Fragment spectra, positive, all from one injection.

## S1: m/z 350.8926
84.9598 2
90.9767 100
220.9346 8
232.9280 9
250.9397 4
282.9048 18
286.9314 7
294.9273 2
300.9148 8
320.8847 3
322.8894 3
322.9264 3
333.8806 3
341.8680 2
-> Likely inorganic or metal-containing ion. Confidence 0.80. RT = 62 s

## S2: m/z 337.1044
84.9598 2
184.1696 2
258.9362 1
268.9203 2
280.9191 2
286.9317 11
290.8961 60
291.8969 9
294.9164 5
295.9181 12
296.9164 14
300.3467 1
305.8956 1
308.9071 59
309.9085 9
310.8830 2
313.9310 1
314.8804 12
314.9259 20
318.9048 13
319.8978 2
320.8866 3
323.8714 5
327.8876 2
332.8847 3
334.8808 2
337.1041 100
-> Composition C18H18NaO5+; not identified further. Another ion of the same compound would help confirm this. Some main peaks are unassigned, so the spectrum may be mixed. RT = 70 s

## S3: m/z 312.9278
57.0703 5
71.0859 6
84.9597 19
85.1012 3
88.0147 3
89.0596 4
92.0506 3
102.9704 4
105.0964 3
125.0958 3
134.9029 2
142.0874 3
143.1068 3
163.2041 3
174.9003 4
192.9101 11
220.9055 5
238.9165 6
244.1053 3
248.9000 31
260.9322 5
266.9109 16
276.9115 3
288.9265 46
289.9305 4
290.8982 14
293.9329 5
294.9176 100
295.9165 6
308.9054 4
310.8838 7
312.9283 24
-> Likely inorganic or metal-containing ion. Confidence 0.80. RT = 70 s

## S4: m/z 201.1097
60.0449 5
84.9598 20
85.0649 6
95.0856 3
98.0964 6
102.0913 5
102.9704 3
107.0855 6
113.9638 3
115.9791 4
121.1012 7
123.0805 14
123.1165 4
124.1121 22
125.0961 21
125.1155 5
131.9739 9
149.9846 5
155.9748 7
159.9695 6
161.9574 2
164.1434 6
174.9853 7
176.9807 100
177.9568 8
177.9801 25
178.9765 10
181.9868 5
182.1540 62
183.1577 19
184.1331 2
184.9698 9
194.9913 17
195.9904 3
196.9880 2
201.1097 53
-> By mass alone: 124.1121 C8H14N+, 98.0964 C6H12N+. No formula scored well. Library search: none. RT = 64 s

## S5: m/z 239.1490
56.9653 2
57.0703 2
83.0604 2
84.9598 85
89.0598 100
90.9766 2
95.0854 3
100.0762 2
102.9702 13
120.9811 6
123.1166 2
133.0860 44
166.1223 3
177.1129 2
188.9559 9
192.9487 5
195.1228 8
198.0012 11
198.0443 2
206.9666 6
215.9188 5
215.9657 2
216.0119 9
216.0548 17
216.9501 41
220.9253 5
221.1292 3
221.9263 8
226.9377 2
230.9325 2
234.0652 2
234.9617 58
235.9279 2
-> Composition C10H23O6+; not identified further. A better scan would help confirm this. Some main peaks are unassigned, so the spectrum may be mixed. RT = 64 s

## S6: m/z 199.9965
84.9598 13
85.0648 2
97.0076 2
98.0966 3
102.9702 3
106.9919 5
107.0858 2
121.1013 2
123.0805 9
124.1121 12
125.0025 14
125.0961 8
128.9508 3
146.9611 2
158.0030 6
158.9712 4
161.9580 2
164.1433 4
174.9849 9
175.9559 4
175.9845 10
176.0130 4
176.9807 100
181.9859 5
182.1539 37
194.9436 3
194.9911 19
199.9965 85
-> Likely inorganic or metal-containing ion. Confidence 0.80. RT = 65 s

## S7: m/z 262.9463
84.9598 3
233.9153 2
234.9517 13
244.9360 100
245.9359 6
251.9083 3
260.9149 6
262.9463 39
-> Likely inorganic or metal-containing ion. Confidence 0.80. RT = 60 s

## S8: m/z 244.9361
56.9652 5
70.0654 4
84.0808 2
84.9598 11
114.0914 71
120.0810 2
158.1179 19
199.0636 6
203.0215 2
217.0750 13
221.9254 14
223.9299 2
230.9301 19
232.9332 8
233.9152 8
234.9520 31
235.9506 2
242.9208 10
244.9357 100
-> Likely inorganic or metal-containing ion. A better scan would help confirm this. Confidence 0.78. RT = 66 s

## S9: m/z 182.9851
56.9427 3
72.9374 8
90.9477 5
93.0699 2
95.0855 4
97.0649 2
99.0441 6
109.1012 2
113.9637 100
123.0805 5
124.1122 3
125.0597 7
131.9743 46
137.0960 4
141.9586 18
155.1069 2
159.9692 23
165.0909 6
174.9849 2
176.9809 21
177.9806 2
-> Likely inorganic or metal-containing ion. Confidence 0.80. RT = 67 s

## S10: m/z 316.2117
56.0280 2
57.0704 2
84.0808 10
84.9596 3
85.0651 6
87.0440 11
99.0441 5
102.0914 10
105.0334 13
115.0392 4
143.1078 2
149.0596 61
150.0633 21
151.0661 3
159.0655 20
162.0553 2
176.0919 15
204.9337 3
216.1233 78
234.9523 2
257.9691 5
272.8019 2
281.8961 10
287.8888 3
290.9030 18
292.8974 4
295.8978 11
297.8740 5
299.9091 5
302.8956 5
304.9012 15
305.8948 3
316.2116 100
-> [M+H]+ of C16H29NO5; a weak lead is COC(=O)CCC(=O)OCCN1C(C)(C)CC(O)CC1(C)C or something close to it. Confidence 0.52. RT = 60 s.
Fragment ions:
  84.0808 = C5H10N+
  85.0651 = C5H9O+
  87.0440 = C4H7O2+
  99.0441 = C5H7O2+
  102.0914 = C5H12NO+
  105.0334 = C7H5O+
  115.0392 = C5H7O3+
  149.0596 = C9H9O2+ loss of C7H21NO3
  159.0655 = C7H11O4+ loss of C9H19NO
  176.0919 = C7H14NO4+ loss of C9H16O
  216.1233 = C10H18NO4+ loss of C6H12O
  316.2116 = precursor
Possible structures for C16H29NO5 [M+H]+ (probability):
  COC(=O)CCC(=O)OCCN1C(C)(C)CC(O)CC1(C)C 0.41
  C=C(CC(=O)OC)OOCCN1C(C)(C)CC(O)CC1(C)C 0.07
  COC(=O)CCC(=O)OCCN1C(C)(C)CCC(O)C1(C)C 0.05
  other 0.47

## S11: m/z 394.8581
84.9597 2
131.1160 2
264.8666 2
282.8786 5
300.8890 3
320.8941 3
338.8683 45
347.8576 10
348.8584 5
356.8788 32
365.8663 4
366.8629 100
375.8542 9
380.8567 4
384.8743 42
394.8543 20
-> Likely inorganic or metal-containing ion. Confidence 0.80. RT = 71 s

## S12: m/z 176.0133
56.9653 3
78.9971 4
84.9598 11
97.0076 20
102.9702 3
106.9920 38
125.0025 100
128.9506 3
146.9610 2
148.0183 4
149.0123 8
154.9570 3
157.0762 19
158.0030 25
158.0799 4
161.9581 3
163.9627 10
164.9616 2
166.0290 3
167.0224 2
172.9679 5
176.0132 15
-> Probably not a sample metabolite as such: calcium adduct ion, CaC6H6N3O+. Confidence 0.83. RT = 70 s

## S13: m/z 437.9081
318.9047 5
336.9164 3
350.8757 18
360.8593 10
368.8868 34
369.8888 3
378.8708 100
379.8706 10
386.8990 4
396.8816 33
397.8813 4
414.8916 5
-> Likely inorganic or metal-containing ion. Confidence 0.80. RT = 69 s

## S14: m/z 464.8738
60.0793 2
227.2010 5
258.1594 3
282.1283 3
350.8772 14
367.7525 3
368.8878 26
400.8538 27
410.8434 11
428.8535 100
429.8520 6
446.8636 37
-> Likely inorganic or metal-containing ion. Confidence 0.80. RT = 68 s

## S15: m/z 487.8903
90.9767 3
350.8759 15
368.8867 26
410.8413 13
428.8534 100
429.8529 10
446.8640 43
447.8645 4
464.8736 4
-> Likely inorganic or metal-containing ion. Confidence 0.80. RT = 68 s

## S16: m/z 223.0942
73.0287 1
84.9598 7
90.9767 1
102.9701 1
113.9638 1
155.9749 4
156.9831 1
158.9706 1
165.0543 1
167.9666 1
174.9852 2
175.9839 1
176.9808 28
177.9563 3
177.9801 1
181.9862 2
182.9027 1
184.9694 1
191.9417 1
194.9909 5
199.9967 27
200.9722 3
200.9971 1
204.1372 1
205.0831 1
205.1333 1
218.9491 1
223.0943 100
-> Best ion formula, uncertain: C10H16NaO4+. RT = 67 s

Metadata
Mass spectrometer: Q Exactive
Study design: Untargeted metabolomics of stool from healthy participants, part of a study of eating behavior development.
Run type: blank
Method: C18 RP-UHPLC, Q Exactive, positive mode
Dataset: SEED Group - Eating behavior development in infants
